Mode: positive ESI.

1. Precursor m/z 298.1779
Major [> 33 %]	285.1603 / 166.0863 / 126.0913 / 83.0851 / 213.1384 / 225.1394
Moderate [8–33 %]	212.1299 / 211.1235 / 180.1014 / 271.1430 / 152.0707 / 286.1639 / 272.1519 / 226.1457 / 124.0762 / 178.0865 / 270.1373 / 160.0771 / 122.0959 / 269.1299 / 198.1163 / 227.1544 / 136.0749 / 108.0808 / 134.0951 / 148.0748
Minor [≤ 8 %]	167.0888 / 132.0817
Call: Small ions: 132.0817 C9H10N+, 108.0808 C7H10N+, 83.0851 C6H11+. It comes off at 4.5 min.

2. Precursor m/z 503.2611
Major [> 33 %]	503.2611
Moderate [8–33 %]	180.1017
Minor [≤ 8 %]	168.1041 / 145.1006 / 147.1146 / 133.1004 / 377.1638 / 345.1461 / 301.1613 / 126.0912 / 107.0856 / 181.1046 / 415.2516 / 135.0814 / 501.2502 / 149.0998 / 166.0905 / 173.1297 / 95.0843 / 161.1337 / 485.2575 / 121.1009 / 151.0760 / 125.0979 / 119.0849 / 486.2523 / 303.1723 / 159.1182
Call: Ion formula probably C26H40NaO8+. This ion alone may not settle the call. It comes off at 4.5 min.

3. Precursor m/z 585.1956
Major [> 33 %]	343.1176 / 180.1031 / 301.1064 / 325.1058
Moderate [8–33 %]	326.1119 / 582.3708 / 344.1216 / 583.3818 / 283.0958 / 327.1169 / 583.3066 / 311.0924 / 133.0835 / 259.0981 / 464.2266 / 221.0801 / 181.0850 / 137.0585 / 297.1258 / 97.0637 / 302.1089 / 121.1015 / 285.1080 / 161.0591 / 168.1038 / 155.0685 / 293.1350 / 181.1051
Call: Ion formula probably C30H33O12+. It comes off at 4.6 min.
Peak formulas, by exact mass: 343.1176 C19H19O6+; 325.1058 C19H17O5+; 311.0924 C18H15O5+; 301.1064 C17H17O5+; 297.1258 C22H17O+; 283.0958 C17H15O4+; 259.0981 C15H15O4+; 221.0801 C12H13O4+; 181.0850 C10H13O3+; 161.0591 C10H9O2+; 121.1015 C9H13+; 97.0637 C6H9O+

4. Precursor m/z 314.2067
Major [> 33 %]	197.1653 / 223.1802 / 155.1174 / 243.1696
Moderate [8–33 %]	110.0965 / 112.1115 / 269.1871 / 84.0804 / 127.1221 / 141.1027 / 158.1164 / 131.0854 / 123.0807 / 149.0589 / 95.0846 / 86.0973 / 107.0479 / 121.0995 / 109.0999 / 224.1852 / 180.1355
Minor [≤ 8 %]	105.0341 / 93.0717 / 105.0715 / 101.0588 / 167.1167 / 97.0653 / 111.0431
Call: Ion formula probably C15H28N3O4+. This spectrum alone may not be enough to confirm it. It comes off at 4.7 min.
Peak formulas, by exact mass: 269.1871 C14H25N2O3+ (loss of CH3NO); 243.1696 C12H23N2O3+ (loss of C3H5NO); 223.1802 C13H23N2O+ (loss of C2H5NO3); 197.1653 C11H21N2O+; 180.1355 C6H18N3O3+; 167.1167 C9H15N2O+; 158.1164 C8H16NO2+; 155.1174 C8H15N2O+; 149.0589 C9H9O2+; 141.1027 C7H13N2O+; 131.0854 C10H11+; 127.1221 C7H15N2+; 112.1115 C7H14N+; 111.0431 C6H7O2+; 110.0965 C7H12N+; 109.0999 C8H13+; 105.0341 C7H5O+; 101.0588 C5H9O2+; 97.0653 C6H9O+; 95.0846 C7H11+; 86.0973 C5H12N+; 84.0804 C5H10N+
Chance of each structure for C15H27N3O4 [M+H]+: Val-Val-Pro, CC(C)C(N)C(=O)NC(C(=O)N1CCCC1C(=O)O)C(C)C (13%); something else (87%)

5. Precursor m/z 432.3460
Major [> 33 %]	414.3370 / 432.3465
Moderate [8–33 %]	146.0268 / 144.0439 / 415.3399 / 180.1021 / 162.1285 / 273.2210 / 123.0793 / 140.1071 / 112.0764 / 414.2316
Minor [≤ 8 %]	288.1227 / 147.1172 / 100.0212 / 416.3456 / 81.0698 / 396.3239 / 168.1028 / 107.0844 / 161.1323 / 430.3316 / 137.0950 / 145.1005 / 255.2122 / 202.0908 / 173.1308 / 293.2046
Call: Likely formula C27H45NO3 ([M+H]+, ion C27H46NO3+). Likely class: Steroids and steroid derivatives. It comes off at 4.8 min.
Peak formulas, by exact mass: 432.3465 precursor; 414.3370 C27H44NO2+ (loss of H2O); 396.3239 C27H42NO+ (loss of 2 H2O); 273.2210 C19H29O+; 255.2122 C19H27+; 180.1021 C10H14NO2+; 173.1308 C13H17+; 168.1028 C9H14NO2+; 162.1285 C11H16N+; 161.1323 C12H17+; 147.1172 C11H15+; 145.1005 C11H13+; 144.0439 C9H6NO+; 140.1071 C8H14NO+; 137.0950 C9H13O+; 112.0764 C6H10NO+; 107.0844 C8H11+; 81.0698 C6H9+
Chance of each structure for C27H45NO3 [M+H]+: CC1CNC2C(C)C3C(CC4C5CCC6CC(O)CCC6(C)C5CCC43C)OC2(O)C1 (20%); something else (80%)

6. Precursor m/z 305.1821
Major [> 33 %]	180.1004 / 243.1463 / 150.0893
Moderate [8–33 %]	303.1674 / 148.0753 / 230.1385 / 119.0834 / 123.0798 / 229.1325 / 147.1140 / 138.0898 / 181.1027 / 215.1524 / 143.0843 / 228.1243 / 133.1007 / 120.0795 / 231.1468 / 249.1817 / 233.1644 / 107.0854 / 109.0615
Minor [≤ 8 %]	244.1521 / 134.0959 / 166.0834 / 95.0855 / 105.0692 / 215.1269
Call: Small ions: 107.0854 C8H11+, 95.0855 C7H11+. It comes off at 5.0 min.

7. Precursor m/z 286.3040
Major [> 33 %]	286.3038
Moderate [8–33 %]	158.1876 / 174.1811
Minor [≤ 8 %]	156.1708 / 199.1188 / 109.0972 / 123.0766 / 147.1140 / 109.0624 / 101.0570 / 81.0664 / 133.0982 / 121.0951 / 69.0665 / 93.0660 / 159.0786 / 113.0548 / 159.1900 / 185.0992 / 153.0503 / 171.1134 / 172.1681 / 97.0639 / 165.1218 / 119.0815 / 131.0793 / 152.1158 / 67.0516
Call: Not annotated. It comes off at 5.0 min.

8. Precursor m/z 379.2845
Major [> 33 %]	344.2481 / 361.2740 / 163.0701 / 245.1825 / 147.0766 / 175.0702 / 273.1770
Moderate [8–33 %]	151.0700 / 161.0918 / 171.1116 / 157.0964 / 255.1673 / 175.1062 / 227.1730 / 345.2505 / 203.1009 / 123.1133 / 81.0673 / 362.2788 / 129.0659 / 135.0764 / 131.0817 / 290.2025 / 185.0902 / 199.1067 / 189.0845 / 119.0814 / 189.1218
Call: Precursor loses H2O to 361.2740, H2O + NH3 to 344.2481. It comes off at 5.0 min.

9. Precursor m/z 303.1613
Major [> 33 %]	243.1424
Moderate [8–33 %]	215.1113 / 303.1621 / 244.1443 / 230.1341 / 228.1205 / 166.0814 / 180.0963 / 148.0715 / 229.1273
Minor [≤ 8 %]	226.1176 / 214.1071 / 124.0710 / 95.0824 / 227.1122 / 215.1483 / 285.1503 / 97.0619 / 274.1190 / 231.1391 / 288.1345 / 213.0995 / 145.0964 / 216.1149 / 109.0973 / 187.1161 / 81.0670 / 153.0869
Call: Ion formula probably C18H23O4+. This spectrum alone may not be enough to confirm it. Much of the strong signal is not assigned to this ion. It comes off at 5.0 min.

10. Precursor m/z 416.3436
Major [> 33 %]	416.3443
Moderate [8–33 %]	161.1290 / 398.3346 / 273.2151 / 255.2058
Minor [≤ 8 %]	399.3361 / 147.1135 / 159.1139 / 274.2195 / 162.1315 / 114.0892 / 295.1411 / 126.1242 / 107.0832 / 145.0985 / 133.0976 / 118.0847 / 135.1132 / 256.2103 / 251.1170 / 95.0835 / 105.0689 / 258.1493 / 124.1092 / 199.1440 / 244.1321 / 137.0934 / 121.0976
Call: Precursor loses H2O to 398.3346. Small ions: 118.0847 C5H12NO2+. It comes off at 5.2 min.

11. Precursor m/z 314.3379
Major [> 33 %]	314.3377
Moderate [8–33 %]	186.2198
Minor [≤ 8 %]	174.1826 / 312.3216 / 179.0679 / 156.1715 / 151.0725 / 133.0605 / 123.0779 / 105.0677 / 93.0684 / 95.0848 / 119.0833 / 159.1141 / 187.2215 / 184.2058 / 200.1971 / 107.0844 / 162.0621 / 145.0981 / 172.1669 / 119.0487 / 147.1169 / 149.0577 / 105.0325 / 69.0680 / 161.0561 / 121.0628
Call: No confident match or formula. It comes off at 5.5 min.

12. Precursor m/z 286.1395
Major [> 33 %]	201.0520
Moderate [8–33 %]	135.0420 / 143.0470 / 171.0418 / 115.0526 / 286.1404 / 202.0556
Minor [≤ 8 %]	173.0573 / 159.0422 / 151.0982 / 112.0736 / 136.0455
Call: Tentative formulas, best first: C12H20N3O5+ (62% of fragment height). It comes off at 5.6 min.

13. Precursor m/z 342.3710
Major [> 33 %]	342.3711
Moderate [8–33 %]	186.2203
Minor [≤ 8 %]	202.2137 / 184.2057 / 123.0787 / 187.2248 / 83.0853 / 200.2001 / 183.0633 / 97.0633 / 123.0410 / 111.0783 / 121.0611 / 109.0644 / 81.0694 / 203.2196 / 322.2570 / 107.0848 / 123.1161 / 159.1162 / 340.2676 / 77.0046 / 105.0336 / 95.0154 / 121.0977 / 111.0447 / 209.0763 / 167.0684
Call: Likely formula C22H48NO ([M]+, ion C22H48NO+). It comes off at 5.9 min.
Peak formulas, by exact mass: 342.3711 precursor; 200.2001 C12H26NO+; 186.2203 C12H28N+; 184.2057 C12H26N+; 123.1161 C9H15+; 83.0853 C6H11+; 81.0694 C6H9+
Chance of each structure for C22H48NO [M]+: CCCCCCCCCC[N+](C)(C)CCCCCCCCCCO (in silico) (21%); something else (79%)

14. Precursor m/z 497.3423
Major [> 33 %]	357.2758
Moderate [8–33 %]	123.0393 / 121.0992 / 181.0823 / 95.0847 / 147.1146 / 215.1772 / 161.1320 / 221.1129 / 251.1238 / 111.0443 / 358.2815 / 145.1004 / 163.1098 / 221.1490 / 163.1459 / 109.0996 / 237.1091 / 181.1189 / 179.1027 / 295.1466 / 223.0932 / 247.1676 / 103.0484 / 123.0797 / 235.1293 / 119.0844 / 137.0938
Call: No annotation. It comes off at 5.9 min.

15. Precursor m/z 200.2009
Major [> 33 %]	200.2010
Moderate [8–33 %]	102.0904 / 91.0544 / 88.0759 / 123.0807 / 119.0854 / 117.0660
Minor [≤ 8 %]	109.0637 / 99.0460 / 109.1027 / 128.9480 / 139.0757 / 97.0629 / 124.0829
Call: Likely formula C12H25NO ([M+H]+, ion C12H26NO+). It comes off at 6.1 min.

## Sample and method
Sample origin: Homo sapiens
Acquired on: maXis
Extract: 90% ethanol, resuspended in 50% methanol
Material: feces (swab extract)
Method: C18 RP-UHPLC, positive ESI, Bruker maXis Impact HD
Data set: feeding study
Repository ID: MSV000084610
